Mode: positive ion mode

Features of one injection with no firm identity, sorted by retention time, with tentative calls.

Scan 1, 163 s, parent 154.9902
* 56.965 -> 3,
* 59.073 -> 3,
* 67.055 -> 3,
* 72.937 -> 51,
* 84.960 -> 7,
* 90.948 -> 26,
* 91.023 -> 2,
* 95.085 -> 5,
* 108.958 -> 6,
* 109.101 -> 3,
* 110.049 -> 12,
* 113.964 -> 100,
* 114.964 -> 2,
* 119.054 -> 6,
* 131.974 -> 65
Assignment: Reads as inorganic or metal-containing ion. Estimated probability 0.80.

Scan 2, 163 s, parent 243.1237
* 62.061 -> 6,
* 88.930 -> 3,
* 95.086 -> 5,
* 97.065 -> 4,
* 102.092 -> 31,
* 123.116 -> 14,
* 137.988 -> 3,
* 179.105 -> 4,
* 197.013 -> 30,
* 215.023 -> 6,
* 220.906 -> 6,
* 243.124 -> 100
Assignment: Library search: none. Formula: undetermined. Low-mass fragments fit 123.116 C9H15+, 102.092 C5H12NO+, 97.065 C6H9O+, 95.086 C7H11+, 62.061 C2H8NO+.

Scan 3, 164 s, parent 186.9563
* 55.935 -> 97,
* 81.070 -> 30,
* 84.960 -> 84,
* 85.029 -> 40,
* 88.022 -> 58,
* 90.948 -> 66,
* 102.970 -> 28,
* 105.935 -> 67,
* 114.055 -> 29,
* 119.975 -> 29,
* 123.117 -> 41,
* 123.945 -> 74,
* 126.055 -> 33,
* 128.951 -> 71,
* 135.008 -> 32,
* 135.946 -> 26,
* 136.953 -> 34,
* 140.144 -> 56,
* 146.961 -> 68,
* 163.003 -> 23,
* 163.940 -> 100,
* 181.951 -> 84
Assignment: Reads as inorganic or metal-containing ion. Estimated probability 0.80.

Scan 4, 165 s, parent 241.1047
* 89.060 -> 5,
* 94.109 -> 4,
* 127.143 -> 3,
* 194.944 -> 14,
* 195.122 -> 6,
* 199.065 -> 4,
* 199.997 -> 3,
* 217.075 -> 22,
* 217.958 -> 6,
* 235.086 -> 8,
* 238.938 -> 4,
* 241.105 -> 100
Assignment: Ion formula C10H18NaO5+; adduct and structure open. This ion alone may not settle the call.

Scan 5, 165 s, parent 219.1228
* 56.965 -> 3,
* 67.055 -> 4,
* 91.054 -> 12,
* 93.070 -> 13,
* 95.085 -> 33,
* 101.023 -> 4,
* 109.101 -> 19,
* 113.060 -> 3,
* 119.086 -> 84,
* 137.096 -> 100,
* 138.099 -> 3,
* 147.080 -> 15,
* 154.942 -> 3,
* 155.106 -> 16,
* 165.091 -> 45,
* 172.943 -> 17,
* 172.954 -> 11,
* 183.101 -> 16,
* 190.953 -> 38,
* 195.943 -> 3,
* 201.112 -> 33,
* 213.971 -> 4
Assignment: Tentatively 4-hydroxydecanedioic acid, O=C(O)CCCCCC(O)CCC(=O)O or a related isomer (C10H18O5, [M+H]+). Class: Hydroxy acids and derivatives. Estimated probability 0.68.
Possible structures for C10H18O5 [M+H]+ (probability): Hydroxysebacic acid, O=C(O)CCCCCCC(O)CC(=O)O: 0.30; 4-hydroxydecanedioic acid, O=C(O)CCCCCC(O)CCC(=O)O: 0.05; 5-Hydroxysebacate, O=C(O)CCCCC(O)CCCC(=O)O: 0.05; 2-Hydroxydecanedioic acid, O=C(O)CCCCCCCC(O)C(=O)O: 0.03; not listed: 0.57
Peak assignments: 91.054 = C7H7+; 93.070 = C7H9+; 95.085 = C7H11+; 109.101 = C8H13+; 119.086 = C9H11+; 137.096 = C9H13O+ (loss of CH6O4); 147.080 = C10H11O+ (loss of H8O4); 155.106 = C9H15O2+ (loss of CH2O2 + H2O); 165.091 = C10H13O2+ (loss of 3 H2O); 183.101 = C10H15O3+ (loss of 2 H2O); 201.112 = C10H17O4+ (loss of H2O)

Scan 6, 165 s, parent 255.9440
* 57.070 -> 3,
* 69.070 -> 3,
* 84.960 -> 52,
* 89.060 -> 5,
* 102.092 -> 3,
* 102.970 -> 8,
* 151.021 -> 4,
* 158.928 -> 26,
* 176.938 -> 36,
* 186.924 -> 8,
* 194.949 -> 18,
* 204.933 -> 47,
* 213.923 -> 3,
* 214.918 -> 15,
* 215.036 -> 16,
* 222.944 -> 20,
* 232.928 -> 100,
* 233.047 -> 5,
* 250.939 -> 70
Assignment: Reads as inorganic or metal-containing ion. Estimated probability 0.80.

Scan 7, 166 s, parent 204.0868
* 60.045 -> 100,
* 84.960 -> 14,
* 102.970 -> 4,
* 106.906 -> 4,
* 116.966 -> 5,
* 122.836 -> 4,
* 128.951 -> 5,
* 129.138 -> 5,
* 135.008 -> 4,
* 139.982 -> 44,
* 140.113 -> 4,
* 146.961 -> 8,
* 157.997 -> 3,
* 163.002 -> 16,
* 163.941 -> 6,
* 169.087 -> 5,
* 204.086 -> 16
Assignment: Best ion formula, uncertain: C8H14NO5+. This scan alone may not settle the call. Estimated probability 0.78.
Peak assignments: 60.045 = C2H6NO+; 204.086 = precursor

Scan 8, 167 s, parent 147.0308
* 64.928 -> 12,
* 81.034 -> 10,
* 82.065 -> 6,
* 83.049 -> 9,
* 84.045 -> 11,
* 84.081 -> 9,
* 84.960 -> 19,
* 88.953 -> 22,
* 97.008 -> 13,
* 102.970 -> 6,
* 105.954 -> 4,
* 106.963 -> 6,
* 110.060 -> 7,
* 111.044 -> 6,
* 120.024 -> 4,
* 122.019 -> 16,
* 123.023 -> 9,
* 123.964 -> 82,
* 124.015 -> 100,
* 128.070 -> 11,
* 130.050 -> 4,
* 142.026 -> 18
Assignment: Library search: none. Formula: undetermined. Low-mass fragments fit 84.045 C4H6NO+, 83.049 C5H7O+, 82.065 C5H8N+, 81.034 C5H5O+.

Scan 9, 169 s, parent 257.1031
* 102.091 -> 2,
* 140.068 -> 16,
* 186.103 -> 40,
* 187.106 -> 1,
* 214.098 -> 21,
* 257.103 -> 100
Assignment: [M+H]+ of C13H12N4O2, probably Lumiflavin, Cc1cc2nc3c(O)nc(=O)nc-3n(C)c2cc1C. Class: Pteridines and derivatives. Estimated probability 0.81.
Possible structures for C13H12N4O2 [M+H]+ (probability): Lumiflavin, Cc1cc2nc3c(O)nc(=O)nc-3n(C)c2cc1C: 0.81; not listed: 0.19
Peak assignments: 186.103 = C11H12N3+ (loss of C2HNO2); 214.098 = C12H12N3O+ (loss of HNCO); 257.103 = precursor

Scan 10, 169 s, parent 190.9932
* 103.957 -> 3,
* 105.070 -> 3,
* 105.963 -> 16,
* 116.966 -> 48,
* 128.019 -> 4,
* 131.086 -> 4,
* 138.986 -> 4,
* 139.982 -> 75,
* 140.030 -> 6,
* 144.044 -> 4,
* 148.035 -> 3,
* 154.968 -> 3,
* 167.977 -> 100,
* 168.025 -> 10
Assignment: Reads as inorganic or metal-containing ion. Estimated probability 0.80.

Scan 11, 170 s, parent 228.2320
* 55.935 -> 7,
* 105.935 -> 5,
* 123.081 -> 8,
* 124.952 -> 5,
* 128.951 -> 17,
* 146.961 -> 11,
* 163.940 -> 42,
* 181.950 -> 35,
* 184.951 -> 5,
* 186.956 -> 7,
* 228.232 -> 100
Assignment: Reads as inorganic or metal-containing ion. Estimated probability 0.80.

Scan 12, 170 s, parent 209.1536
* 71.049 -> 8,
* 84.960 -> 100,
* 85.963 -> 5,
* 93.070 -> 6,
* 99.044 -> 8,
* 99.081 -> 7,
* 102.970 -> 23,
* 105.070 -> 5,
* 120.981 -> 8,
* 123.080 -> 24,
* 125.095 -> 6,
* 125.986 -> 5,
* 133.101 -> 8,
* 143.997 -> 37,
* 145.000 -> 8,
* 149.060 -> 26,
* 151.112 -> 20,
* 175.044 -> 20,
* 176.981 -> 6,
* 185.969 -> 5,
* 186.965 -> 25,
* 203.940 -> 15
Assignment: Best ion formula, uncertain: C13H21O2+. Some main peaks are unassigned, so the spectrum may be mixed.

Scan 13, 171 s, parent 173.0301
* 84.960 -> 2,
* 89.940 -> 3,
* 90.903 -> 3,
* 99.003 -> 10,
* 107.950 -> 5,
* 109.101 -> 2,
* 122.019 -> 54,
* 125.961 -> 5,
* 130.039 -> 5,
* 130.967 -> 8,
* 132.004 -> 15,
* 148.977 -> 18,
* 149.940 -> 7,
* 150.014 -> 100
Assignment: Reads as inorganic or metal-containing ion. This scan alone may not settle the call. Estimated probability 0.78.

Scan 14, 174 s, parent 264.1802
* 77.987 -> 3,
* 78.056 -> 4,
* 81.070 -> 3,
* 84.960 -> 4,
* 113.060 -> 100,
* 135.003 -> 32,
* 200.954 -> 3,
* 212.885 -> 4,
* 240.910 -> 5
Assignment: Ion C12H26NO5+, likely [M+NH4]+ of C12H22O5; structure open. Estimated probability 0.85.
Possible structures for C12H22O5 [M+NH4]+ (probability): 2-[2-(2-ethoxyethoxy)ethoxy]ethyl 2-methylprop-2-enoate, C=C(C)C(=O)OCCOCCOCCOCC: 0.27; not listed: 0.73
Peak assignments: 113.060 = C6H9O2+

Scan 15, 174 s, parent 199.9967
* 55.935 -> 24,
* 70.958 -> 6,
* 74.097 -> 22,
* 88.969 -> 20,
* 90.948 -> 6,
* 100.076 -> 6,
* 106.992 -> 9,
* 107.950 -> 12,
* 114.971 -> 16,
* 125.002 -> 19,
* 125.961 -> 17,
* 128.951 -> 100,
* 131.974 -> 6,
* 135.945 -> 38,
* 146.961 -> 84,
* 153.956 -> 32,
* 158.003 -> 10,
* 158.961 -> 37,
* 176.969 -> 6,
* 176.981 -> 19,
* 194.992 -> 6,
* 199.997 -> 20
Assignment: Reads as inorganic or metal-containing ion. Estimated probability 0.80.
